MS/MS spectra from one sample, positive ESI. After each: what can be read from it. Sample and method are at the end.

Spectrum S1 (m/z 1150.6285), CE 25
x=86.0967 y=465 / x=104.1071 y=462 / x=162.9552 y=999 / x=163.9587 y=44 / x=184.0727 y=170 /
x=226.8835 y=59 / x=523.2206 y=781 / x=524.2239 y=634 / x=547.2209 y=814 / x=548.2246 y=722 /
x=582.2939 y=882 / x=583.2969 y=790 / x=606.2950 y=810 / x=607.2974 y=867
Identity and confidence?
Fragments with one fitting formula: 104.1071 C5H14NO+, 86.0967 C5H12N+. No formula scored well. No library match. tR 1.5 min.

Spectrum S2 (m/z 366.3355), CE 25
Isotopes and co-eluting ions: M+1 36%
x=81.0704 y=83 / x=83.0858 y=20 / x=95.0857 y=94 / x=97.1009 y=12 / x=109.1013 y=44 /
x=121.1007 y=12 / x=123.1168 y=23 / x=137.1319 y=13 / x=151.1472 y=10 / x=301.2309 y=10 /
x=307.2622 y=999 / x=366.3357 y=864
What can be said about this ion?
C23H44NO2+; most likely C23H44NO2 as [M]+. No structure assigned. tR 1.8 min.

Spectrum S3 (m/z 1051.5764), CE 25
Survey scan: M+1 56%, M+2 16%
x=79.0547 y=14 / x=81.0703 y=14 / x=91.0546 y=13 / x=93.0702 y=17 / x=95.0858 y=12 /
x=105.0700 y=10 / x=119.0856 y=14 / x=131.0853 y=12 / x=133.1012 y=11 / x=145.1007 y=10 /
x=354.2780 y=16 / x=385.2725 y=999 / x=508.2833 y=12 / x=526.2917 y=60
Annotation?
Ion formula probably C54H89N2O14P2+. Class: Glycerophospholipids. Confidence 0.81. tR 1.6 min.
Peak formulas, by exact mass: m/z 385.2725 C18H42O6P+

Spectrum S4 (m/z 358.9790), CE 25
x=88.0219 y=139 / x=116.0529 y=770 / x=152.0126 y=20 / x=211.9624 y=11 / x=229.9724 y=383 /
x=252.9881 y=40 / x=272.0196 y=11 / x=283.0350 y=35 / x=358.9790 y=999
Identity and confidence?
Reads as aluminium adduct ion (AlC15H8O7S+). Confidence 0.62. tR 1.6 min.

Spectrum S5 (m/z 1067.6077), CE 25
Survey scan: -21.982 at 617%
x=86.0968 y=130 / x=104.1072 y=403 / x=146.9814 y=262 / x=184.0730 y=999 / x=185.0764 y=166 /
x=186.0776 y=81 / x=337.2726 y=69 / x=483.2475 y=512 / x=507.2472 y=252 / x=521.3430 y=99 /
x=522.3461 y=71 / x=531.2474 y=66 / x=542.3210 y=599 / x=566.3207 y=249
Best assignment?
Fragments with one fitting formula: 104.1072 C5H14NO+, 86.0968 C5H12N+. No formula scored well. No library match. tR 1.7 min.

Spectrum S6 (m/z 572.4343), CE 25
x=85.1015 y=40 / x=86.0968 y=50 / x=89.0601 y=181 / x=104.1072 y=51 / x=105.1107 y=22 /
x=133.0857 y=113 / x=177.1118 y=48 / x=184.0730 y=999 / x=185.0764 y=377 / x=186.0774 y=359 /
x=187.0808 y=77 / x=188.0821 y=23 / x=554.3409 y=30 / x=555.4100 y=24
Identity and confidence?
Fragments with one fitting formula: 104.1072 C5H14NO+, 89.0601 C4H9O2+. No formula scored well. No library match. tR 1.6 min.

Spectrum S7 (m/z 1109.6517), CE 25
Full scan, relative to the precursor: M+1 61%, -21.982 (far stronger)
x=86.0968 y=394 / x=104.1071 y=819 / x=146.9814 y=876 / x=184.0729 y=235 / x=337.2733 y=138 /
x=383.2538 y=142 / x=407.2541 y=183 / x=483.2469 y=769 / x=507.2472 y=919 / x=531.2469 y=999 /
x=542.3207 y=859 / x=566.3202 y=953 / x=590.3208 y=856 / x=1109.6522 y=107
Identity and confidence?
Ion formula probably C56H100N2NaO14P2+. Class: Glycerophospholipids. Confidence 0.83. tR 1.6 min.
Peak formulas, by exact mass: m/z 1109.6522 C56H100N2NaO14P2+ (precursor); m/z 104.1071 C5H14NO+; m/z 86.0968 C5H12N+

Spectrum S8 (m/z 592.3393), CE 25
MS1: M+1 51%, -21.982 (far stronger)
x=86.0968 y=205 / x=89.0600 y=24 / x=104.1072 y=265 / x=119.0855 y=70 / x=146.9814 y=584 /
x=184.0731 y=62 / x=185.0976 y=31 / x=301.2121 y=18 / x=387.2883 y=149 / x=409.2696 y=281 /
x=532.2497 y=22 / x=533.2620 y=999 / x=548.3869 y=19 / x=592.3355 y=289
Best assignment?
Composition C30H52NNaO7P+; not identified further. tR 1.8 min.

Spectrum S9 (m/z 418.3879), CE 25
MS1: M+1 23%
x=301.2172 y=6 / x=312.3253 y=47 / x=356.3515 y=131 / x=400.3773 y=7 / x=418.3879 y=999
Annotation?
Composition C24H52NO4+; not identified further. tR 1.8 min.

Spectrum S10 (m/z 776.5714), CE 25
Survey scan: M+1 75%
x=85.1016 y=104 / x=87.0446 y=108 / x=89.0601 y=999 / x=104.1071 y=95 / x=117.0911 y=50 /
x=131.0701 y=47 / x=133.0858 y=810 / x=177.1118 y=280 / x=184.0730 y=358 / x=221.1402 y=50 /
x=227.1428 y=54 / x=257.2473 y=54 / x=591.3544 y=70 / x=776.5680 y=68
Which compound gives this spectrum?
Fragments with one fitting formula: 104.1071 C5H14NO+, 89.0601 C4H9O2+, 87.0446 C4H7O2+, 85.1016 C6H13+. No formula scored well. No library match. tR 1.9 min.

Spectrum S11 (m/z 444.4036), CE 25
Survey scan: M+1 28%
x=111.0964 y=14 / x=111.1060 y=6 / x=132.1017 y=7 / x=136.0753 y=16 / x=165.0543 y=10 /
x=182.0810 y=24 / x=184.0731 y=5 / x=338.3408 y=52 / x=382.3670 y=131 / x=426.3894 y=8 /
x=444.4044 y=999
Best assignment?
Ion formula probably C26H54NO4+. A better scan would help confirm this. tR 1.9 min.

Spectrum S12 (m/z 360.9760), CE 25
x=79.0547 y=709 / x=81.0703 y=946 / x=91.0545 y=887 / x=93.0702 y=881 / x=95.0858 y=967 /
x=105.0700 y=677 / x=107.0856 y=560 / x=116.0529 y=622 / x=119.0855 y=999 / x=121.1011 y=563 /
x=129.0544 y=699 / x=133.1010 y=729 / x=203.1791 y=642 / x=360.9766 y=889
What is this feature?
Fragments with one fitting formula: 133.1010 C10H13+, 121.1011 C9H13+, 119.0855 C9H11+, 107.0856 C8H11+, 105.0700 C8H9+, 95.0858 C7H11+, 93.0702 C7H9+, 91.0545 C7H7+, 81.0703 C6H9+, 79.0547 C6H7+. No formula scored well. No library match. The spectrum may be mixed. tR 1.7 min.

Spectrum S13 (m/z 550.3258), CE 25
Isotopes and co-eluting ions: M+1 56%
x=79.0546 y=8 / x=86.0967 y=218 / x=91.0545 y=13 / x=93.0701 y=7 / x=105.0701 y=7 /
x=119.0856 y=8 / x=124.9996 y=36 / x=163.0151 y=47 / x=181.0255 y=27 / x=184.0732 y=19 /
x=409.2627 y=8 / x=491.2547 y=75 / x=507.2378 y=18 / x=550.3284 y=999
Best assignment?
Ion formula probably C30H49NO6P+. Class: Glycerophospholipids. Confidence 0.64. tR 1.5 min.
Peak formulas, by exact mass: m/z 550.3284 C30H49NO6P+ (precursor); m/z 491.2547 C27H40O6P+ (loss of C3H9N); m/z 184.0732 C5H15NO4P+; m/z 181.0255 C5H10O5P+; m/z 163.0151 C5H8O4P+; m/z 124.9996 C2H6O4P+; m/z 91.0545 C7H7+; m/z 86.0967 C5H12N+
Possible structures for C30H49NO6P [M]+ (probability): 0.09 CCC=CCC=CCC=CCC=CCC=CCC=CCCC(=O)OCC1COP(=O)(OCC[N+](C)(C)C)O1 (in silico); 0.91 none of these

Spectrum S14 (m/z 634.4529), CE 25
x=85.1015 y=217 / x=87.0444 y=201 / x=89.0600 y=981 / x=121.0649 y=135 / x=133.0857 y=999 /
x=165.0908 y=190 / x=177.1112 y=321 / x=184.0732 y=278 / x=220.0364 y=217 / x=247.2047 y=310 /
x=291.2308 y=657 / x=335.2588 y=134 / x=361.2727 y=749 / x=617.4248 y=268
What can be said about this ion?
Tentatively Nonoxynol-9, CCCCCCCCCc1ccc(OCCOCCOCCOCCOCCOCCOCCOCCOCCO)cc1 (C33H60O10, [M+NH4]+). Class: Phenol ethers. Confidence 0.59. tR 1.8 min.
Peak formulas, by exact mass: m/z 617.4248 C33H61O10+ (loss of NH3); m/z 335.2588 C21H35O3+; m/z 220.0364 C11H8O5+•; m/z 184.0732 C9H12O4+•; m/z 165.0908 C10H13O2+; m/z 133.0857 C6H13O3+; m/z 121.0649 C8H9O+; m/z 89.0600 C4H9O2+; m/z 87.0444 C4H7O2+; m/z 85.1015 C6H13+
Possible structures for C33H60O10 [M+NH4]+ (probability): 0.59 Nonoxynol-9, CCCCCCCCCc1ccc(OCCOCCOCCOCCOCCOCCOCCOCCOCCO)cc1; 0.06 CCC(C)CCC(CC)c1ccc(OCCOCCOCCOCCOCCOCCOCCOCCOCCO)cc1; 0.05 CCC(C)CC(C)(CC)c1ccc(OCCOCCOCCOCCOCCOCCOCCOCCOCCO)cc1; 0.03 CCCCCCCCCc1ccccc1OCCOCCOCCOCCOCCOCCOCCOCCOCCO; 0.27 none of these

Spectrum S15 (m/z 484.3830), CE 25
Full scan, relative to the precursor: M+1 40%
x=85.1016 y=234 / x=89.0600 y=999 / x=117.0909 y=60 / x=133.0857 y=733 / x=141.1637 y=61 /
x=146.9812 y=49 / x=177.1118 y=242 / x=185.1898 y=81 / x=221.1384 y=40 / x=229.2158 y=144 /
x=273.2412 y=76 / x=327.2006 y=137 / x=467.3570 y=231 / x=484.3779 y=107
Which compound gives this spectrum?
Tentatively CCCCCCCCCCOCCOCCOCCOCCOCCOCCOCCO or a related isomer (C24H50O8, [M+NH4]+). Class: Organooxygen compounds. Confidence 0.65. tR 1.6 min.
Peak formulas, by exact mass: m/z 467.3570 C24H51O8+ (loss of NH3); m/z 327.2006 C14H31O8+ (loss of C10H23N); m/z 229.2158 C14H29O2+; m/z 221.1384 C10H21O5+; m/z 185.1898 C12H25O+; m/z 177.1118 C8H17O4+; m/z 141.1637 C10H21+; m/z 133.0857 C6H13O3+; m/z 117.0909 C6H13O2+; m/z 89.0600 C4H9O2+; m/z 85.1016 C6H13+
Possible structures for C24H50O8 [M+NH4]+ (probability): 0.65 CCCCCCCCCCOCCOCCOCCOCCOCCOCCOCCO; 0.35 none of these

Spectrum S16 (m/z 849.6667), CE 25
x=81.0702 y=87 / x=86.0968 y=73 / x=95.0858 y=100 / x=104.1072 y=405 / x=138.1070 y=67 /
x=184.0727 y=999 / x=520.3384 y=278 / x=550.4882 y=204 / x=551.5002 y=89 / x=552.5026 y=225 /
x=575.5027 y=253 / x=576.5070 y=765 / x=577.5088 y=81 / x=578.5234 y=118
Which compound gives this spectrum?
Fragments with one fitting formula: 104.1072 C5H14NO+, 95.0858 C7H11+, 86.0968 C5H12N+, 81.0702 C6H9+. No formula scored well. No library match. tR 1.9 min.

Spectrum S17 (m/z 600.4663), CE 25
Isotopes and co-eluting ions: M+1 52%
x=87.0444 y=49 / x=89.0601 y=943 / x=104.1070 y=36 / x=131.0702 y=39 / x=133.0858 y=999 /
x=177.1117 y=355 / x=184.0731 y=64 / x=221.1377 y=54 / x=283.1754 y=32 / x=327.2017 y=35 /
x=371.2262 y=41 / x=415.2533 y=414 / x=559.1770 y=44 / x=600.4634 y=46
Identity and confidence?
Likely Polidocanol, CCCCCCCCCCCCOCCOCCOCCOCCOCCOCCOCCOCCOCCO or a close isomer (C30H62O10, [M+NH4]+). Class: Organooxygen compounds. Confidence 0.71. tR 1.9 min.
Peak formulas, by exact mass: m/z 600.4634 C30H66NO10+ (precursor); m/z 415.2533 C18H39O10+ (loss of C12H27N); m/z 177.1117 C8H17O4+; m/z 133.0858 C6H13O3+; m/z 89.0601 C4H9O2+; m/z 87.0444 C4H7O2+
Possible structures for C30H62O10 [M+NH4]+ (probability): 0.71 Polidocanol, CCCCCCCCCCCCOCCOCCOCCOCCOCCOCCOCCOCCOCCO; 0.29 none of these

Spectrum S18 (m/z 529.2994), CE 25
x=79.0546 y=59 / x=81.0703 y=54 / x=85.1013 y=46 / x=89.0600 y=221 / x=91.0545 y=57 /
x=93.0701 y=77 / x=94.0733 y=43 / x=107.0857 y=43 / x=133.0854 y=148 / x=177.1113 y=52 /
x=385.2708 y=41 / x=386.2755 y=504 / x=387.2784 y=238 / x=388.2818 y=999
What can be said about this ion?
Mass differences fit C2H8NO4P to 388.2818. Fragments with one fitting formula: 93.0701 C7H9+, 91.0545 C7H7+, 89.0600 C4H9O2+, 81.0703 C6H9+, 79.0546 C6H7+. No formula scored well. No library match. tR 1.6 min.

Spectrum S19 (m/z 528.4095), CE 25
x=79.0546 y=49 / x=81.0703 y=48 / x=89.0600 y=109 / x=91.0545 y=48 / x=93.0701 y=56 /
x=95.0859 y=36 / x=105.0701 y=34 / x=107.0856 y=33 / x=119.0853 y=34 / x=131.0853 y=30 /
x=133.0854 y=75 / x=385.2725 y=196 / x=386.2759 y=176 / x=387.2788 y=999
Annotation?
Composition C26H58NO9+; not identified further. The spectrum may be mixed. tR 1.5 min.

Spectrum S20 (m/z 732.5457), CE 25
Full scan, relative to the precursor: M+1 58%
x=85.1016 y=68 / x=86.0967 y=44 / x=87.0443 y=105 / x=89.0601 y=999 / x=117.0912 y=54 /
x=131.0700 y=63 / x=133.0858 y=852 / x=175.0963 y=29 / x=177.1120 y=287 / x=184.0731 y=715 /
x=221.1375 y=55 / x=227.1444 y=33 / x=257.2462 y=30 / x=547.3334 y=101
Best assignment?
Fragments with one fitting formula: 117.0912 C6H13O2+, 89.0601 C4H9O2+, 87.0443 C4H7O2+, 85.1016 C6H13+. No formula scored well. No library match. tR 1.9 min.

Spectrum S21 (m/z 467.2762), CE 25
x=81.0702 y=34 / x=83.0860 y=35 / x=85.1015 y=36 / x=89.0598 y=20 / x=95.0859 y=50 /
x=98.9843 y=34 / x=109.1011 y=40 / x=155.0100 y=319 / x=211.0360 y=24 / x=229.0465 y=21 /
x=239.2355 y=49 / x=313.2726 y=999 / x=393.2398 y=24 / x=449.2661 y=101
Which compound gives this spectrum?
Ion formula probably C22H44O8P+. tR 1.8 min.

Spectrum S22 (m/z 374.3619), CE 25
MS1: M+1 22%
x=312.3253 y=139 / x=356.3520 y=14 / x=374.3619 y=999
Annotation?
Composition C22H48NO3+; not identified further. tR 1.8 min.

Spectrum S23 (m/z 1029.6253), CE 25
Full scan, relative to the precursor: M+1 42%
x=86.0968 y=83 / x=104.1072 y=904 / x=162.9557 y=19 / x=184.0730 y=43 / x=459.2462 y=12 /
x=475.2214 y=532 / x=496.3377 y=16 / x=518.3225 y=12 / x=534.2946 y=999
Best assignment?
Composition C48H100KN2O14P2+; not identified further. This ion alone may not settle the call. Confidence 0.97. tR 1.9 min.
Peak formulas, by exact mass: m/z 104.1072 C5H14NO+; m/z 86.0968 C5H12N+

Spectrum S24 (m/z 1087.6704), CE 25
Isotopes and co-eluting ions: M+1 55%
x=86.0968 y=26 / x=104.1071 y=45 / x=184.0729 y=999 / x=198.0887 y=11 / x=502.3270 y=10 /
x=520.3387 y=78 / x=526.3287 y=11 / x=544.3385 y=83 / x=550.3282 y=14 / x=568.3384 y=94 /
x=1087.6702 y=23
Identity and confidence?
Ion formula probably C56H101N2O14P2+. Confidence 0.59. tR 1.6 min.
Peak formulas, by exact mass: m/z 1087.6702 C56H101N2O14P2+ (precursor); m/z 184.0729 C5H15NO4P+; m/z 104.1071 C5H14NO+

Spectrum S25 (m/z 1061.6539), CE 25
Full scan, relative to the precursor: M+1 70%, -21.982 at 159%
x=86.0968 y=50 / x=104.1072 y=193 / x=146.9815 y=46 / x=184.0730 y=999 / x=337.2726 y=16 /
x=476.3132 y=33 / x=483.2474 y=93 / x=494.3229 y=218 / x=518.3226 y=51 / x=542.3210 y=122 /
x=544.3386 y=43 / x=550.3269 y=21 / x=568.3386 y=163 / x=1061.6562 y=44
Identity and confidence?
Ion formula probably C52H100N2NaO14P2+. Confidence 0.57. tR 1.6 min.
Peak formulas, by exact mass: m/z 1061.6562 C52H100N2NaO14P2+ (precursor); m/z 518.3226 C24H50NNaO7P+; m/z 146.9815 C2H5NaO4P+; m/z 104.1072 C5H14NO+; m/z 86.0968 C5H12N+

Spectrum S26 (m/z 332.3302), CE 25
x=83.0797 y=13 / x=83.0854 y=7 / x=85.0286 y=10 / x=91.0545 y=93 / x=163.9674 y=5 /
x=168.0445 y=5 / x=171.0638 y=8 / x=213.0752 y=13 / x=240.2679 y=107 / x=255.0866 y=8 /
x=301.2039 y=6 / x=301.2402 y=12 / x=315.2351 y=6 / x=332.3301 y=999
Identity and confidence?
Composition C23H42N+; not identified further. A better scan would help confirm this. tR 1.8 min.

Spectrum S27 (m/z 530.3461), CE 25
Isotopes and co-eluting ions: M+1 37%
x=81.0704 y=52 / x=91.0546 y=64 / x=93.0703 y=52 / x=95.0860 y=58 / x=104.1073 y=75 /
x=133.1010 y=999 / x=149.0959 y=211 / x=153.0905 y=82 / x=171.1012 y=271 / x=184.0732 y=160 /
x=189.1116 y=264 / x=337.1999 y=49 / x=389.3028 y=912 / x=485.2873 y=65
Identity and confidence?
Fragments with one fitting formula: 133.1010 C10H13+, 104.1073 C5H14NO+, 95.0860 C7H11+, 93.0703 C7H9+, 91.0546 C7H7+, 81.0704 C6H9+. No formula scored well. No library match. tR 1.9 min.

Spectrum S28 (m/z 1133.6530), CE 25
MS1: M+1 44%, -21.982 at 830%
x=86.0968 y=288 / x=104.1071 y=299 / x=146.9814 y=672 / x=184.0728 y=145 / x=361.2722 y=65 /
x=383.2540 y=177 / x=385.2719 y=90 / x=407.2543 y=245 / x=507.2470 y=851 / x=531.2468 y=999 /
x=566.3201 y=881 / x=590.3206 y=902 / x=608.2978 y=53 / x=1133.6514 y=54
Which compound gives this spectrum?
Fragments with one fitting formula: 104.1071 C5H14NO+, 86.0968 C5H12N+. No formula scored well. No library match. tR 1.5 min.

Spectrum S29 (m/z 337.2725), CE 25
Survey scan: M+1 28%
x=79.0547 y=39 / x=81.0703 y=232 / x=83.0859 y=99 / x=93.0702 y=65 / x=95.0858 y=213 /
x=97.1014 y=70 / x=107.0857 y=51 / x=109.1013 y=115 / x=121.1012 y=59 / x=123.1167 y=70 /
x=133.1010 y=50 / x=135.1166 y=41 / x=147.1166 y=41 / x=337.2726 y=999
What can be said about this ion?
C21H37O3+; most likely C21H38O4 as [M+H-H2O]+. No structure assigned. Confidence 0.88. tR 1.8 min.
Peak formulas, by exact mass: m/z 337.2726 C21H37O3+ (precursor); m/z 147.1166 C11H15+ (loss of C10H22O3); m/z 135.1166 C10H15+; m/z 133.1010 C10H13+; m/z 123.1167 C9H15+; m/z 121.1012 C9H13+; m/z 109.1013 C8H13+; m/z 107.0857 C8H11+; m/z 97.1014 C7H13+; m/z 95.0858 C7H11+; m/z 93.0702 C7H9+; m/z 83.0859 C6H11+; m/z 81.0703 C6H9+; m/z 79.0547 C6H7+

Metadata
MS platform: Thermo Q Exactive Plus Orbitrap
Study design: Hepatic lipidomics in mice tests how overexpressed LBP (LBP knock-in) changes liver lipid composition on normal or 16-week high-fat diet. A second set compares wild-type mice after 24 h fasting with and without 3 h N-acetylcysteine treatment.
Run type: pooled QC
Method: positive mode, reversed phase C18
Sample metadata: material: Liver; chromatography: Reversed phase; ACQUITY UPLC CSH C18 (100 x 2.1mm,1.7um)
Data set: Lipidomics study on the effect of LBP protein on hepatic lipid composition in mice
